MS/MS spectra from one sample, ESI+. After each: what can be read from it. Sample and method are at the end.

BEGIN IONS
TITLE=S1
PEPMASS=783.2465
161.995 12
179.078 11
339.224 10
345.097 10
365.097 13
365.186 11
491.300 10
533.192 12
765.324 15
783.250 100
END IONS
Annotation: Ion formula C37H44NaO17+; adduct and structure open. Another ion of the same compound would help confirm this. Retention 3.4 min.

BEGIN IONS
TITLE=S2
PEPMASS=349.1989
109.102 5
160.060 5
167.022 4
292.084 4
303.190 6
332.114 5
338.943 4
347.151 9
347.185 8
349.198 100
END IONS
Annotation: Tentative composition C20H29O5+. This scan alone may not settle the call. Retention 3.4 min.

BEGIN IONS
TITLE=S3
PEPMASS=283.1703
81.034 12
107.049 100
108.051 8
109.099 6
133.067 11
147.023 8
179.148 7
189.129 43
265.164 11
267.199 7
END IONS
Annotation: Tentative composition C19H23O2+. This scan alone may not settle the call. Confidence 0.89. Retention 3.5 min.
Candidates, with the chance of each: 4% 4-[1-(4-hydroxyphenyl)-3-methylcyclohexyl]phenol, CC1CCCC(c2ccc(O)cc2)(c2ccc(O)cc2)C1 as [M+H]+; 3% Centrolobol, Oc1ccc(CCCCC(O)CCc2ccc(O)cc2)cc1 as [M+H-H2O]+; 3% 4-[1-(4-hydroxyphenyl)-4-methylcyclohexyl]phenol, CC1CCC(c2ccc(O)cc2)(c2ccc(O)cc2)CC1 as [M+H]+; 90% something else
